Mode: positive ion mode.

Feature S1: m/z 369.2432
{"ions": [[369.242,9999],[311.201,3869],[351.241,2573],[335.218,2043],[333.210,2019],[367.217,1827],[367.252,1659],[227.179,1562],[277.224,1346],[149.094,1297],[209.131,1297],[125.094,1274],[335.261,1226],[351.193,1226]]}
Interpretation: Ion formula probably C24H33O3+. It comes off at 5.9 min.

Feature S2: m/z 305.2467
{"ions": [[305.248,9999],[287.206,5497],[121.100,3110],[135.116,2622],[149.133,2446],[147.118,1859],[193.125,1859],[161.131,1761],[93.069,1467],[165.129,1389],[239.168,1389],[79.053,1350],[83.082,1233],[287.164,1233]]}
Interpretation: Ion formula probably C20H33O2+. It comes off at 6.5 min.

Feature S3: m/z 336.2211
{"ions": [[126.021,9999,"C2H8NO3S+"],[336.220,2507,"precursor"],[128.016,565,"C5H6NOS+"],[211.200,523],[334.231,512],[108.011,496,"C2H6NO2S+"],[319.230,416],[85.099,379],[121.099,336],[273.184,336],[257.192,256],[299.210,224],[159.122,213],[95.080,208]]}
Interpretation: Ion C16H34NO4S+, likely [M+H]+ of C16H33NO4S; structure open. It comes off at 6.7 min.
Ranked candidates for C16H33NO4S [M+H]+: N-tetradecanoyl-taurine, CCCCCCCCCCCCCC(=O)NCCS(=O)(=O)O: 0.48; not listed: 0.52

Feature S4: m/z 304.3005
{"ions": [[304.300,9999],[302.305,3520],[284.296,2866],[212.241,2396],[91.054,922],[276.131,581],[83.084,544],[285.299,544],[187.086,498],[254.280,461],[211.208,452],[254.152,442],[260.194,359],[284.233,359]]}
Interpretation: Ion formula probably C21H38N+. It comes off at 7.5 min.

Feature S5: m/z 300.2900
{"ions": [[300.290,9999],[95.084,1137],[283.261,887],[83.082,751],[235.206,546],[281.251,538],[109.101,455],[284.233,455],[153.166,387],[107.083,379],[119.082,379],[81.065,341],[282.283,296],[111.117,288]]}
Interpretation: Ion formula C18H38NO2+; adduct and structure open. It comes off at 9.0 min.

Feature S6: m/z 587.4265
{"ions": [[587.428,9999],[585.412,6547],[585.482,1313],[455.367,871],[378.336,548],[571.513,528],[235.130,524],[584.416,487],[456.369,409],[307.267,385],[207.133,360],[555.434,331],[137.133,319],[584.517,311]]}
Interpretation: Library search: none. Tentative formulas, best first: C31H59N2O8+, score 0.12. It comes off at 11.3 min.

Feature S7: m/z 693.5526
{"ions": [[552.535,9999,"C35H70NO3+"],[184.073,6713,"C5H15NO4P+"],[693.556,5483,"precursor"],[553.536,4350],[690.564,3027],[551.502,1138,"C35H67O4+"],[691.559,1050],[185.077,831],[308.294,818,"C20H38NO+"],[554.542,763],[534.529,746],[326.307,734],[691.493,670],[552.471,594]]}
Interpretation: Ion formula probably C37H78N2O7P+. It comes off at 12.0 min.

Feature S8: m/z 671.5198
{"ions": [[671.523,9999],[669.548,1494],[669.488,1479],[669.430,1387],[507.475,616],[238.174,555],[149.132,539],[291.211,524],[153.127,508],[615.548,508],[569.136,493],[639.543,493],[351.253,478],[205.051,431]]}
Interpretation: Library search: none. No formula scored well. By mass alone: 153.127 C10H17O+, 149.132 C11H17+. It comes off at 14.0 min.

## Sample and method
Organism or sample type: Mus musculus
Mass spectrometer: maXis
Preparation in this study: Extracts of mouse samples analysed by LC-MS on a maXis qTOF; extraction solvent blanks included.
Run details: genotype: Iga knockout; model: MUP-uPA
Dataset: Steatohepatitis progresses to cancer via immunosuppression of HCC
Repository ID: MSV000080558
